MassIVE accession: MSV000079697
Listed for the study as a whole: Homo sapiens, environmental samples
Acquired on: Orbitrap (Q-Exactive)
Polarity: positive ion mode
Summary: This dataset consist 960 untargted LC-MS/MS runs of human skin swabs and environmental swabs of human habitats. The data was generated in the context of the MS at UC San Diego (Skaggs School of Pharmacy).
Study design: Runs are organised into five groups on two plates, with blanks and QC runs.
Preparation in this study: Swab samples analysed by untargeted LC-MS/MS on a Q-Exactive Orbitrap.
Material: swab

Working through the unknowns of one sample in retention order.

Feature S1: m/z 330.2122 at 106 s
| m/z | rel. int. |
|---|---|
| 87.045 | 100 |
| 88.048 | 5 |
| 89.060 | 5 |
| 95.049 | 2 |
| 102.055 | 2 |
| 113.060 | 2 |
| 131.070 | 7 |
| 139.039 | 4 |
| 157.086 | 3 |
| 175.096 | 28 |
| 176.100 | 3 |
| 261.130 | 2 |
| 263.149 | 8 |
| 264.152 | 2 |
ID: Ion formula probably C13H32NO8+. This ion alone may not settle the call. (p = 0.71).
Annotated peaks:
- 263.149 = C12H23O6+ loss of CH9NO2
- 175.096 = C8H15O4+ loss of C5H17NO4
- 139.039 = C7H7O3+ loss of C6H25NO5
- 131.070 = C6H11O3+ loss of C7H21NO5
- 89.060 = C4H9O2+
- 87.045 = C4H7O2+

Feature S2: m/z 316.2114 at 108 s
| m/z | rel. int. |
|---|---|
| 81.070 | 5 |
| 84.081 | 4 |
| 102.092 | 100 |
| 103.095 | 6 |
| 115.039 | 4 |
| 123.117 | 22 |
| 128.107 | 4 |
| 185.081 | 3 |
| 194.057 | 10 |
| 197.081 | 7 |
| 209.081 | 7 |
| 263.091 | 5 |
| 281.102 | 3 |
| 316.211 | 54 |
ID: Tentatively COC(=O)CCC(=O)OCCN1C(C)(C)CC(O)CC1(C)C or a related isomer (C16H29NO5, [M+H]+). This scan alone may not settle the call. (p = 0.51).
Chance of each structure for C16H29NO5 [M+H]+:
- 26% COC(=O)CCC(=O)OCCN1C(C)(C)CC(O)CC1(C)C
- 5% C=C(CC(=O)OC)OOCCN1C(C)(C)CC(O)CC1(C)C
- 4% COC(=O)CCC(=O)OCCN1C(C)(C)CCC(O)C1(C)C
- 3% COC(=O)CCC(=O)OC1CC(C)(C)N(CCO)C(C)(C)C1 (in silico)
- 62% other
Annotated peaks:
- 316.211 = C16H30NO5+ precursor
- 123.117 = C9H15+ loss of C7H15NO5
- 115.039 = C5H7O3+
- 102.092 = C5H12NO+
- 81.070 = C6H9+

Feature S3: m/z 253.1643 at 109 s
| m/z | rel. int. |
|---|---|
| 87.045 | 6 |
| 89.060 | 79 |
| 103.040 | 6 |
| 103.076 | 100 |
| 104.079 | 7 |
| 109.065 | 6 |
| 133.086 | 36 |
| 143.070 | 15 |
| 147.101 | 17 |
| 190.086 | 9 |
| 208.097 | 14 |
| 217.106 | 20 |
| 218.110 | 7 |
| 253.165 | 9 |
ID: Likely 2,5,8,11,14-Pentaoxahexadecan-16-ol, COCCOCCOCCOCCOCCO (C11H24O6, [M+H]+). Class: Organooxygen compounds. (p = 0.79).
Chance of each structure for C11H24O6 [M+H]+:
- 79% 2,5,8,11,14-Pentaoxahexadecan-16-ol, COCCOCCOCCOCCOCCO
- 21% other
Annotated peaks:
- 253.165 = C11H25O6+ precursor
- 147.101 = C7H15O3+ loss of C4H10O3
- 109.065 = C7H9O+ loss of C4H16O5
- 103.076 = C5H11O2+ loss of C6H14O4
- 103.040 = C4H7O3+ loss of C7H18O3
- 89.060 = C4H9O2+ loss of C7H16O4
- 87.045 = C4H7O2+ loss of C7H18O4

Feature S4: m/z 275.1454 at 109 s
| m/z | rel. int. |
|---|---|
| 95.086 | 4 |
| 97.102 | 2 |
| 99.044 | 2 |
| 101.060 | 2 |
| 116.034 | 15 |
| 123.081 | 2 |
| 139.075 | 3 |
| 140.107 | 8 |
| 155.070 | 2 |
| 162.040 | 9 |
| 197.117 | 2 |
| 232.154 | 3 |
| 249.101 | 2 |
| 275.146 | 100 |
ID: Small ions: 123.081 C8H11O+, 97.102 C7H13+, 95.086 C7H11+.

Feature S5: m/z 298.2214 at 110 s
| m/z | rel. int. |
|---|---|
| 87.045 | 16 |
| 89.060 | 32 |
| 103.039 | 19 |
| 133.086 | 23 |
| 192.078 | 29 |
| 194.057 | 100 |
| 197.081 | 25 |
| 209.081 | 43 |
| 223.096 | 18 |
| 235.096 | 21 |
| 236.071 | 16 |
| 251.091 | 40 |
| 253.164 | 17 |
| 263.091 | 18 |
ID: Ion formula probably C13H32NO6+. This scan alone may not settle the call. Much of the strong signal is not assigned to this ion.

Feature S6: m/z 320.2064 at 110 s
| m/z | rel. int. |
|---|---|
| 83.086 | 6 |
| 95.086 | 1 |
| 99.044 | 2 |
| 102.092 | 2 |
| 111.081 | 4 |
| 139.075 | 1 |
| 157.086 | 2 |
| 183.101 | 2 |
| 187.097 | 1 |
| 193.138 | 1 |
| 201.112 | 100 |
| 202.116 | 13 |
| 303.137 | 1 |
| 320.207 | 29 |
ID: Ion formula probably C15H30NO6+. This ion alone may not settle the call. (p = 0.84).
Annotated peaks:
- 320.207 = C15H30NO6+ precursor
- 201.112 = C10H17O4+ loss of C5H13NO2
- 83.086 = C6H11+

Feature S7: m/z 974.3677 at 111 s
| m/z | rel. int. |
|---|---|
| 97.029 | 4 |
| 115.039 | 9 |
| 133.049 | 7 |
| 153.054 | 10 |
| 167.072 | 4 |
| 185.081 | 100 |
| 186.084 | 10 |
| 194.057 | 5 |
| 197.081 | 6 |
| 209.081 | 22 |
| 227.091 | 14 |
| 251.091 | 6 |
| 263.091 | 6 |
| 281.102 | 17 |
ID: Ion formula probably C40H64NO26+. (p = 0.67).
Annotated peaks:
- 281.102 = C14H17O6+
- 263.091 = C14H15O5+
- 251.091 = C13H15O5+
- 227.091 = C11H15O5+
- 209.081 = C11H13O4+
- 197.081 = C10H13O4+
- 185.081 = C9H13O4+
- 153.054 = C8H9O3+
- 133.049 = C5H9O4+
- 115.039 = C5H7O3+
- 97.029 = C5H5O2+

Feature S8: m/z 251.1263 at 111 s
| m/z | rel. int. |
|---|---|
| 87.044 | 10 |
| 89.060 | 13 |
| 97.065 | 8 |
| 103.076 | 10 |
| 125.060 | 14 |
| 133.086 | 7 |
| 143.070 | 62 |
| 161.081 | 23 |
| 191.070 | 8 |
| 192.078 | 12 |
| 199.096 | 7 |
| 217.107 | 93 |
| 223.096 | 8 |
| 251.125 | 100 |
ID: Ion formula probably C12H20NaO4+. (p = 0.64).
Annotated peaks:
- 251.125 = C12H20NaO4+ precursor
- 199.096 = C10H15O4+ loss of C2H5Na
- 161.081 = C7H13O4+ loss of C5H7Na
- 143.070 = C7H11O3+ loss of C5H9NaO
- 125.060 = C7H9O2+ loss of C5H11NaO2
- 103.076 = C5H11O2+ loss of C7H9NaO2
- 97.065 = C6H9O+ loss of C6H11NaO3
- 89.060 = C4H9O2+ loss of C8H11NaO2
- 87.044 = C4H7O2+ loss of C8H13NaO2

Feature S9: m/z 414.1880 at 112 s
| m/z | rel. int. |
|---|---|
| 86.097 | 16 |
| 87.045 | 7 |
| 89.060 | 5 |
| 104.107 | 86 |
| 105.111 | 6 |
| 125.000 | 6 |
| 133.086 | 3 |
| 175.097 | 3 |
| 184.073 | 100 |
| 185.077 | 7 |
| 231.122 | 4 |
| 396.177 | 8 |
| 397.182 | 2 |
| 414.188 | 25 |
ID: Tentatively the lipid LPC 8:1;O2 (C16H32NO9P, [M+H]+). (p = 0.68).
Annotated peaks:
- 414.188 = C16H33NO9P+ precursor
- 396.177 = C16H31NO8P+ loss of H2O
- 184.073 = C5H15NO4P+
- 125.000 = C2H6O4P+
- 104.107 = C5H14NO+
- 89.060 = C4H9O2+
- 87.045 = C4H7O2+
- 86.097 = C5H12N+

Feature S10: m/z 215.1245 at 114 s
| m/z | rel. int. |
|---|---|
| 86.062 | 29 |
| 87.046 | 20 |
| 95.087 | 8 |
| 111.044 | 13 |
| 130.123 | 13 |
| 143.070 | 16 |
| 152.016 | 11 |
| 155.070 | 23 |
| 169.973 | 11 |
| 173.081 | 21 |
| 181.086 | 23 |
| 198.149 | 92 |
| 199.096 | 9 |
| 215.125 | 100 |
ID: Ion formula probably C9H20NaO4+. This ion alone may not settle the call. Much of the strong signal is not assigned to this ion.

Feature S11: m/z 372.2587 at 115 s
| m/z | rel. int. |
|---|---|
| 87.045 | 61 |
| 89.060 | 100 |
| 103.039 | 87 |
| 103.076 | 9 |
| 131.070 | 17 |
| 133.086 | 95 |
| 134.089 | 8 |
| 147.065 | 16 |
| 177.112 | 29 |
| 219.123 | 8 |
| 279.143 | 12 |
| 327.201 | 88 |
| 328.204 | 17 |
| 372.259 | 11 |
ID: Likely formula C16H34O8 ([M+NH4]+, ion C16H38NO8+). (p = 0.83).
Chance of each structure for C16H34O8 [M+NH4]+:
- 13% CCOCCOCCOCCOCCOCCOCCOCCO
- 87% other
Annotated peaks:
- 372.259 = C16H38NO8+ precursor
- 327.201 = C14H31O8+ loss of C2H7N
- 147.065 = C6H11O4+
- 131.070 = C6H11O3+
- 103.076 = C5H11O2+
- 103.039 = C4H7O3+
- 89.060 = C4H9O2+
- 87.045 = C4H7O2+

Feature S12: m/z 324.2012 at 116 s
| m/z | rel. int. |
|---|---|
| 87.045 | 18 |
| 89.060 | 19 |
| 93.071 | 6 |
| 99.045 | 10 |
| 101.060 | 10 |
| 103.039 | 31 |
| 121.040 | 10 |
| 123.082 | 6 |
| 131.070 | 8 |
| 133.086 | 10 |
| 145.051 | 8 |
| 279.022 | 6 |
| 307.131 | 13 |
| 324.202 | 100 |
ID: Ion formula probably C14H30NO7+. This ion alone may not settle the call.

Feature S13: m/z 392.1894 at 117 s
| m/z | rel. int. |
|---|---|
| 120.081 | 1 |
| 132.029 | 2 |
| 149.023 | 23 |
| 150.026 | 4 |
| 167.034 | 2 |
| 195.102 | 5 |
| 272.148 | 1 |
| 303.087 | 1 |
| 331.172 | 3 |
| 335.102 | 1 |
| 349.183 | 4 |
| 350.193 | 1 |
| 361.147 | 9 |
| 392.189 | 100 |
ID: Precursor loses CH5N to 361.147, HNCO to 349.183. Small ions: 120.081 C8H10N+. Formula candidates: C21H30NO4S+ (77% of fragment height).

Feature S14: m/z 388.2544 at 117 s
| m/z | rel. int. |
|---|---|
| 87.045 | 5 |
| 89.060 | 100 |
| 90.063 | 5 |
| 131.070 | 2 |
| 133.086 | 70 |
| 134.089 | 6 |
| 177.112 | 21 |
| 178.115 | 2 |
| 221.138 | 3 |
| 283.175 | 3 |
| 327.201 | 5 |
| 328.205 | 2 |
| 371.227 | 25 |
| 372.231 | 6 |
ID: Likely Octaethylene glycol, OCCOCCOCCOCCOCCOCCOCCOCCO (C16H34O9, [M+NH4]+). Class: Organooxygen compounds. (p = 0.90).
Chance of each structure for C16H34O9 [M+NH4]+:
- 90% Octaethylene glycol, OCCOCCOCCOCCOCCOCCOCCOCCO
- 10% other
Annotated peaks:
- 371.227 = C16H35O9+ loss of NH3
- 327.201 = C14H31O8+ loss of C2H7NO
- 89.060 = C4H9O2+
- 87.045 = C4H7O2+

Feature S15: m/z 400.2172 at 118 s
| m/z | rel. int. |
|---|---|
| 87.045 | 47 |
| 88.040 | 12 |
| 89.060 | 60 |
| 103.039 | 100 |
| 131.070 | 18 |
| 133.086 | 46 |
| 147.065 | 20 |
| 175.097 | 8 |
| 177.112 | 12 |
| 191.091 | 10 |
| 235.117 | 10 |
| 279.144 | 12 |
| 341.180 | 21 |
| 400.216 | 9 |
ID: Formula candidates: C16H34NO10+ (100% of fragment height). If C16H34NO10+: fragment formulas: 341.180 C14H29O9+, 279.144 C12H23O7+, 235.117 C10H19O6+, 191.091 C8H15O5+, 175.097 C8H15O4+, 147.065 C6H11O4+, 131.070 C6H11O3+, 103.039 C4H7O3+, 89.060 C4H9O2+, 87.045 C4H7O2+.

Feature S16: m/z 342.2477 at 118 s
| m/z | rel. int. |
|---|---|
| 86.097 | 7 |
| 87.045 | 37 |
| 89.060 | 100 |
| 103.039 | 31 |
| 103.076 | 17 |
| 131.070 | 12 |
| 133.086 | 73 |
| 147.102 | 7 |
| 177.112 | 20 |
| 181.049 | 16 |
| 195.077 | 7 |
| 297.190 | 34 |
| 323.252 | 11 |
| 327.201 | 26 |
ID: Likely formula C15H32O7 ([M+NH4]+, ion C15H36NO7+). (p = 0.81).
Annotated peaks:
- 297.190 = C13H29O7+ loss of C2H7N
- 147.102 = C7H15O3+ loss of C8H21NO4
- 131.070 = C6H11O3+
- 103.076 = C5H11O2+
- 103.039 = C4H7O3+
- 89.060 = C4H9O2+
- 87.045 = C4H7O2+

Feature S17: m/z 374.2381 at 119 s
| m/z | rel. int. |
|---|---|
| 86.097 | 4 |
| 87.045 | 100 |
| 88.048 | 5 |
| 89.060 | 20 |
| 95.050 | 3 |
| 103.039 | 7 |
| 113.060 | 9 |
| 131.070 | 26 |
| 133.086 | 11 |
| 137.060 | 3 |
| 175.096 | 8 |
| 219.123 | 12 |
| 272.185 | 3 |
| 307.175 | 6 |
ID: Ion formula probably C15H36NO9+. (p = 0.66).
Chance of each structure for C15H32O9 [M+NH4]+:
- 41% COC(O)COCCOCCOCCOCCOCCOCCO
- 59% other
Annotated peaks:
- 307.175 = C14H27O7+ loss of CH9NO2
- 175.096 = C8H15O4+ loss of C7H21NO5
- 131.070 = C6H11O3+
- 113.060 = C6H9O2+
- 103.039 = C4H7O3+
- 89.060 = C4H9O2+
- 87.045 = C4H7O2+

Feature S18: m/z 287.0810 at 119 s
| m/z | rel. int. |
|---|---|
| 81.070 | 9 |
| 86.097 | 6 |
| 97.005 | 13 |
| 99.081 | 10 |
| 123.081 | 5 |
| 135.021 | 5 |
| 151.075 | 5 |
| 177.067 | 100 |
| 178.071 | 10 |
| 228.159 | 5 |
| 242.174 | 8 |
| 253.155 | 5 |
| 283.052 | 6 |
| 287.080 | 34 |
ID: Tentatively CCC1(COP(C)(=O)OC)COP(C)(=O)OC1 or a related isomer (C9H20O6P2, [M+H]+). (p = 0.51).
Chance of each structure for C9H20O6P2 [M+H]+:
- 38% CCC1(COP(C)(=O)OC)COP(C)(=O)OC1
- 6% COP1(=O)OC(C)(P(=O)(OC)OC)CC1(C)C
- 56% other
Annotated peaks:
- 287.080 = C9H21O6P2+ precursor
- 177.067 = C7H14O3P+ loss of C2H7O3P
- 151.075 = C9H11O2+ loss of H10O4P2
- 135.021 = C4H8O3P+ loss of C5H13O3P
- 123.081 = C8H11O+ loss of CH10O5P2
- 99.081 = C6H11O+ loss of C3H10O5P2
- 97.005 = CH6O3P+ loss of C8H15O3P
- 81.070 = C6H9+

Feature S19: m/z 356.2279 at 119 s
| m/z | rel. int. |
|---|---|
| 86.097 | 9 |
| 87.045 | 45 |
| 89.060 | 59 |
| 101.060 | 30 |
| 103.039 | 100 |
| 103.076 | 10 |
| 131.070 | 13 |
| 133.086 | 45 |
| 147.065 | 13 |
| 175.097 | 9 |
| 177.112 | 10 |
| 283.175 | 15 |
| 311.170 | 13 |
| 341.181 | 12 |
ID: Likely formula C15H30O8 ([M+NH4]+, ion C15H34NO8+). (p = 0.80).
Annotated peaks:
- 311.170 = C13H27O8+ loss of C2H7N
- 283.175 = C12H27O7+ loss of C3H7NO
- 175.097 = C8H15O4+ loss of C7H19NO4
- 147.065 = C6H11O4+
- 131.070 = C6H11O3+
- 103.076 = C5H11O2+
- 103.039 = C4H7O3+
- 101.060 = C5H9O2+
- 89.060 = C4H9O2+
- 87.045 = C4H7O2+

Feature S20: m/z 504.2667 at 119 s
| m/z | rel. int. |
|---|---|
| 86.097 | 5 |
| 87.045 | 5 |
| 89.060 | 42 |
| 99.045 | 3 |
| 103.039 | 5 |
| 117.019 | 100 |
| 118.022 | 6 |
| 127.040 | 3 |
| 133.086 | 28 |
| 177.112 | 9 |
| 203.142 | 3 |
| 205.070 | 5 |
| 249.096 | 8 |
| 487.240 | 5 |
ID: Small ions: 103.039 C4H7O3+, 89.060 C4H9O2+, 87.045 C4H7O2+, 86.097 C5H12N+. Possible markers: 89.060 (polyethylene glycol unit).

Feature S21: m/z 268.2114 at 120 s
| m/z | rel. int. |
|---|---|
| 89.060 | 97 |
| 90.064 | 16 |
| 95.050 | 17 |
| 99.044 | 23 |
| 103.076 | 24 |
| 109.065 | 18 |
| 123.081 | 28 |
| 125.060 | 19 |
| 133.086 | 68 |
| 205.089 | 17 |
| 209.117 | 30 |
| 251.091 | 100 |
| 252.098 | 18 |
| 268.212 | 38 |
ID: Unknown.

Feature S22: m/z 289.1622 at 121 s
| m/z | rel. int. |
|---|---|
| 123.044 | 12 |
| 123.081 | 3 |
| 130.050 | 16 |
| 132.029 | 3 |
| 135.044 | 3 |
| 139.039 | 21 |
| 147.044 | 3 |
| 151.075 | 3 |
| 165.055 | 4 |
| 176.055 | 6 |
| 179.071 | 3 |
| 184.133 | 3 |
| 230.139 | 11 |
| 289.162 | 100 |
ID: Small ions: 123.081 C8H11O+.

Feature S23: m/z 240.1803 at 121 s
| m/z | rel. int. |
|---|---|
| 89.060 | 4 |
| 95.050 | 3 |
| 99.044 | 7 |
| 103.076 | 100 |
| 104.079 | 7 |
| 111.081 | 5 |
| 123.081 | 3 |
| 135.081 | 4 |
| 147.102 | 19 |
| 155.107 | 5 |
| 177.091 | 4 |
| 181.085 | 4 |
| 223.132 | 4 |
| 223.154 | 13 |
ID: Likely Tetraglyme, COCCOCCOCCOCCOC (C10H22O5, [M+NH4]+). (p = 0.87).
Chance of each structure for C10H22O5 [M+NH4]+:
- 87% Tetraglyme, COCCOCCOCCOCCOC
- 13% other
Annotated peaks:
- 223.154 = C10H23O5+ loss of NH3
- 155.107 = C9H15O2+ loss of CH11NO3
- 147.102 = C7H15O3+ loss of C3H11NO2
- 111.081 = C7H11O+ loss of C3H15NO4
- 103.076 = C5H11O2+ loss of C5H15NO3
- 99.044 = C5H7O2+ loss of C5H19NO3
- 89.060 = C4H9O2+ loss of C6H17NO3

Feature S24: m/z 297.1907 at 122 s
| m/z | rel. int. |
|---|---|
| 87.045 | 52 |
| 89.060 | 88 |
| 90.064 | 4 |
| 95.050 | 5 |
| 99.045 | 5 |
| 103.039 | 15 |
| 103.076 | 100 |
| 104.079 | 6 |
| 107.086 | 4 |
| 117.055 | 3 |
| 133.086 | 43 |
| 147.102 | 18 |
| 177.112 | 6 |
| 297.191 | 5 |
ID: [M+H]+ of C13H28O7; best candidate, uncertain: hexaethylene glycol monomethyl ether, COCCOCCOCCOCCOCCOCCO. (p = 0.60).
Chance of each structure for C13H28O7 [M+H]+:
- 60% hexaethylene glycol monomethyl ether, COCCOCCOCCOCCOCCOCCO
- 40% other
Annotated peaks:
- 297.191 = C13H29O7+ precursor
- 147.102 = C7H15O3+ loss of C6H14O4
- 103.076 = C5H11O2+ loss of C8H18O5
- 103.039 = C4H7O3+ loss of C9H22O4
- 99.045 = C5H7O2+ loss of C8H22O5
- 95.050 = C6H7O+
- 89.060 = C4H9O2+
- 87.045 = C4H7O2+

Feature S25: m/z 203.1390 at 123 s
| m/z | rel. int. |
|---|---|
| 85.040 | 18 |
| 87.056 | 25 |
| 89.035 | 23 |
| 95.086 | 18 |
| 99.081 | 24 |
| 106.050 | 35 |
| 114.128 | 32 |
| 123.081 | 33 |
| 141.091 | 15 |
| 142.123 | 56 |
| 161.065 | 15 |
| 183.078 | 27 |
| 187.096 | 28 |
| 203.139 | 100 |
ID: Ion formula C9H19N2O3+; adduct and structure open. This scan alone may not settle the call. (p = 0.97).
Annotated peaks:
- 203.139 = C9H19N2O3+ precursor
- 142.123 = C8H16NO+ loss of CH3NO2
- 141.091 = C8H13O2+ loss of CH6N2O
- 123.081 = C8H11O+ loss of CH8N2O2
- 114.128 = C7H16N+ loss of C2H3NO3
- 106.050 = C3H8NO3+ loss of C6H11N
- 99.081 = C6H11O+ loss of C3H8N2O2
- 95.086 = C7H11+ loss of C2H8N2O3
- 89.035 = C2H5N2O2+ loss of C7H14O
- 87.056 = C3H7N2O+ loss of C6H12O2
- 85.040 = C3H5N2O+ loss of C6H14O2

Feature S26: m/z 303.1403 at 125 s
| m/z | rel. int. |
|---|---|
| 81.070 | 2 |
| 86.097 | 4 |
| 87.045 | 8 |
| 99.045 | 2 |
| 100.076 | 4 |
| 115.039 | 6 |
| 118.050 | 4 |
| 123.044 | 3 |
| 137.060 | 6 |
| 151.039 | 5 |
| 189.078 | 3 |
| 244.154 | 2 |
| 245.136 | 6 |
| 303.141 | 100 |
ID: Small ions: 123.044 C7H7O2+, 100.076 C5H10NO+, 99.045 C5H7O2+, 87.045 C4H7O2+, 86.097 C5H12N+, 81.070 C6H9+. Possible markers: 86.097 (leucine or isoleucine immonium).

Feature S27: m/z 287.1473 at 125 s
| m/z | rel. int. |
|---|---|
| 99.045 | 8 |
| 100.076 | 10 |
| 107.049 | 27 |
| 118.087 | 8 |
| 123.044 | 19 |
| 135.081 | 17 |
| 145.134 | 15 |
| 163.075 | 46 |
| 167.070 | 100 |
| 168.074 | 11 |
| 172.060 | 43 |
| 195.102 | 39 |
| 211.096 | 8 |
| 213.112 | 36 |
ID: Likely formula C14H22O6 ([M+H]+, ion C14H23O6+). (p = 0.85).
Chance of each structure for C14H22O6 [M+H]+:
- 14% COc1cc(CCCO)cc(OC)c1OC(CO)CO
- 86% other
Annotated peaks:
- 213.112 = C11H17O4+ loss of C3H6O2
- 211.096 = C11H15O4+ loss of C3H8O2
- 195.102 = C11H15O3+ loss of C3H8O3
- 167.070 = C9H11O3+ loss of C5H12O3
- 135.081 = C9H11O+ loss of C5H12O5
- 123.044 = C7H7O2+ loss of C7H16O4
- 107.049 = C7H7O+ loss of C7H16O5
- 99.045 = C5H7O2+ loss of C9H16O4

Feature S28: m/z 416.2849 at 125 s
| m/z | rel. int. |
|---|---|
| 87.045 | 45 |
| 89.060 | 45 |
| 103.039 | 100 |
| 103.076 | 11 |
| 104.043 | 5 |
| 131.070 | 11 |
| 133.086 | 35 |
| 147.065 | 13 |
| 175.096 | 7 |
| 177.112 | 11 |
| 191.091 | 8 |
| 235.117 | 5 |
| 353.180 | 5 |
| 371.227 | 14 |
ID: Likely formula C18H38O9 ([M+NH4]+, ion C18H42NO9+). Class: Organooxygen compounds. (p = 0.76).
Annotated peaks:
- 371.227 = C16H35O9+ loss of C2H7N
- 191.091 = C8H15O5+
- 175.096 = C8H15O4+
- 147.065 = C6H11O4+
- 131.070 = C6H11O3+
- 103.076 = C5H11O2+
- 103.039 = C4H7O3+
- 89.060 = C4H9O2+
- 87.045 = C4H7O2+

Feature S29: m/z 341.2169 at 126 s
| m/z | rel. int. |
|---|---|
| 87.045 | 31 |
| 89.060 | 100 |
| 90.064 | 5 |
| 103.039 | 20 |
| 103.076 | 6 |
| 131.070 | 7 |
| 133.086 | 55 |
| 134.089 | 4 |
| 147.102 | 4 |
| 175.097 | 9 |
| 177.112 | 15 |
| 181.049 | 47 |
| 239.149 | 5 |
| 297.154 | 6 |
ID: [M+H]+ of C15H32O8; best candidate, uncertain: COCCOCCOCCOCCOCCOCCOCCO. Class: Organooxygen compounds. This scan alone may not settle the call. (p = 0.63).
Chance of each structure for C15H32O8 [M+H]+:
- 63% COCCOCCOCCOCCOCCOCCOCCO
- 37% other
Annotated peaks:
- 297.154 = C12H25O8+ loss of C3H8
- 239.149 = C10H23O6+ loss of C5H10O2
- 175.097 = C8H15O4+ loss of C7H18O4
- 147.102 = C7H15O3+ loss of C8H18O5
- 131.070 = C6H11O3+
- 103.076 = C5H11O2+
- 103.039 = C4H7O3+
- 89.060 = C4H9O2+
- 87.045 = C4H7O2+
